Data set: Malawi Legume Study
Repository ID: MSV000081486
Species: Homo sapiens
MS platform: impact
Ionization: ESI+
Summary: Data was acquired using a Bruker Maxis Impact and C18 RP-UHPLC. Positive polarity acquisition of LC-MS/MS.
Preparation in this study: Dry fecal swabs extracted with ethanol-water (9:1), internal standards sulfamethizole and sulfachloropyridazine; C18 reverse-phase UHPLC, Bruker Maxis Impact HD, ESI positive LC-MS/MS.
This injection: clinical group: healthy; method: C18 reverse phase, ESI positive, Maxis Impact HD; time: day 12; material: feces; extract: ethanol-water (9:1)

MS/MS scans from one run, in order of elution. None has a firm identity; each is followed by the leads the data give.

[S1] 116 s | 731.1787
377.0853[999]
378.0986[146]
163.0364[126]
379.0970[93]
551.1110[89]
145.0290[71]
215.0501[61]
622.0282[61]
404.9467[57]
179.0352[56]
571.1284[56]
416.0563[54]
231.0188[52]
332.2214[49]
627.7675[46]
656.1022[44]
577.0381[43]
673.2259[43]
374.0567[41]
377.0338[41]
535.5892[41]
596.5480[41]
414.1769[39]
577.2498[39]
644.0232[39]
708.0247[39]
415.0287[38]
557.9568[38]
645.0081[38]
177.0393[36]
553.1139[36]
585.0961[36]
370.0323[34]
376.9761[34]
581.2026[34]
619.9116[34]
Ion formula probably C32H36NaO18+. (p = 0.60).
Assigned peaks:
179.0352 C9H7O4+
163.0364 C7H8NaO3+
145.0290 C9H5O2+

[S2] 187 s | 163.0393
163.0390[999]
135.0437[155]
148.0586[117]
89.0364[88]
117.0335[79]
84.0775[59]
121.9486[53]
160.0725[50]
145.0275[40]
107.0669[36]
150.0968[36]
Likely formula C9H6O3 ([M+H]+, ion C9H7O3+).

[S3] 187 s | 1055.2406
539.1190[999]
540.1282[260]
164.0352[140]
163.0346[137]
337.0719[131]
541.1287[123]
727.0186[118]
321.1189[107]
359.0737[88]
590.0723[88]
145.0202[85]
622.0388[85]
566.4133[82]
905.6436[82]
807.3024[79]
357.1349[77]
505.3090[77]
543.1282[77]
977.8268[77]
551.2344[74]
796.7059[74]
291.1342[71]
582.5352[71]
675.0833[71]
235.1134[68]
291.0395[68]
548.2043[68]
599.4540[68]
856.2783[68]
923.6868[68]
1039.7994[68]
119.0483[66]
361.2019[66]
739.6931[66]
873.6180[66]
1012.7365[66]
Ion formula C50H48NaO24+; adduct and structure open. Another ion of the same compound would help confirm this. Some main peaks are unassigned, so the spectrum may be mixed.

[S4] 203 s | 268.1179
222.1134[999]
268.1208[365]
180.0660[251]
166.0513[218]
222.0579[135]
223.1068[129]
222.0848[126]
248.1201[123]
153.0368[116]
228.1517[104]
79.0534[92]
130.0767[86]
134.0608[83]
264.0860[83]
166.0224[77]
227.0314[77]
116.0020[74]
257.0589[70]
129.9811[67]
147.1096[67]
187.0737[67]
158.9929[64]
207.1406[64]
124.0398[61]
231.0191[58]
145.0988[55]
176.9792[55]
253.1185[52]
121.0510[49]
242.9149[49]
Likely formula C13H17NO5 ([M+H]+, ion C13H18NO5+). (p = 0.85).
Assigned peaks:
268.1208 precursor
222.1134 C12H16NO3+ (loss of CH2O2)
180.0660 C9H10NO3+ (loss of C4H8O2)
134.0608 C8H8NO+
124.0398 C6H6NO2+
79.0534 C6H7+

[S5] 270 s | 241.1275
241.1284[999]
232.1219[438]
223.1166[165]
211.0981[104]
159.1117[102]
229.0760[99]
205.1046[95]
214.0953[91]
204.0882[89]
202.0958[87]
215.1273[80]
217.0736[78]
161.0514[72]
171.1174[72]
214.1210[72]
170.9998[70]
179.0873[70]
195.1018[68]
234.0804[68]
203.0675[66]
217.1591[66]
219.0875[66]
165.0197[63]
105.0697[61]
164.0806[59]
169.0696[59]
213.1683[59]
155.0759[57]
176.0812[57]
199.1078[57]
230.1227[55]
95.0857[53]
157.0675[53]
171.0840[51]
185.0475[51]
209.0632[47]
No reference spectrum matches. No formula scored well. Mass differences fit H2O to 223.1166. Small ions: 105.0697 C8H9+, 95.0857 C7H11+.

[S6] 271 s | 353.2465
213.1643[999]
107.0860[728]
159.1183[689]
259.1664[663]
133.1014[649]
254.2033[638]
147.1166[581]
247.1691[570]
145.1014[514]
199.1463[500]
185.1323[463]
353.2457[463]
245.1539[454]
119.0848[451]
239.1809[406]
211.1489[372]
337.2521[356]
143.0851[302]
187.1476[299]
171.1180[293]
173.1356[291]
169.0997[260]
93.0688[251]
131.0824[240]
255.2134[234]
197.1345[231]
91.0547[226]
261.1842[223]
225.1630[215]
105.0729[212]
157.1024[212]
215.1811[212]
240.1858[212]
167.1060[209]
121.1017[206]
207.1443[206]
Ion formula probably C24H33O2+. This scan alone may not settle the call. (p = 0.84).
Assigned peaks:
353.2457 precursor
261.1842 C17H25O2+ (loss of C7H8)
247.1691 C16H23O2+
245.1539 C16H21O2+
239.1809 C18H23+
225.1630 C17H21+
215.1811 C16H23+
213.1643 C16H21+
211.1489 C16H19+
187.1476 C14H19+
185.1323 C14H17+
171.1180 C13H15+
167.1060 C10H15O2+
157.1024 C12H13+
147.1166 C11H15+
145.1014 C11H13+
143.0851 C11H11+
133.1014 C10H13+
121.1017 C9H13+
119.0848 C9H11+
107.0860 C8H11+
93.0688 C7H9+
91.0547 C7H7+

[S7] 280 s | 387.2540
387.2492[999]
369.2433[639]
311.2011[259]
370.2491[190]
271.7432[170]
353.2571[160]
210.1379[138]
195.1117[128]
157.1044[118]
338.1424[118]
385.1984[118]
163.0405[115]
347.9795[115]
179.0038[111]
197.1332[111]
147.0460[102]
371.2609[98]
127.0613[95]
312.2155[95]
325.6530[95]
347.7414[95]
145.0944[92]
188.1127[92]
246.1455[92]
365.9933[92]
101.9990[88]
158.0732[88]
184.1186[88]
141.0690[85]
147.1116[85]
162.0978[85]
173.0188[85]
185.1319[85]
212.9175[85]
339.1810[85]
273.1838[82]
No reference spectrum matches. No formula scored well. Mass differences fit H2O to 369.2433. Small ions: 147.1116 C6H15N2O2+.

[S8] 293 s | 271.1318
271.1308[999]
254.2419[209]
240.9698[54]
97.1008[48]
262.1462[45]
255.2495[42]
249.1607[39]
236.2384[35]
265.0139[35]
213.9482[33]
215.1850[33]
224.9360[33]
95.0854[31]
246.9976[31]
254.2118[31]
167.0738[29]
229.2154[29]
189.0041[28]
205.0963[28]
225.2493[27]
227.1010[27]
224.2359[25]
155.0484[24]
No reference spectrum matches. No formula scored well. Small ions: 97.1008 C7H13+, 95.0854 C7H11+.
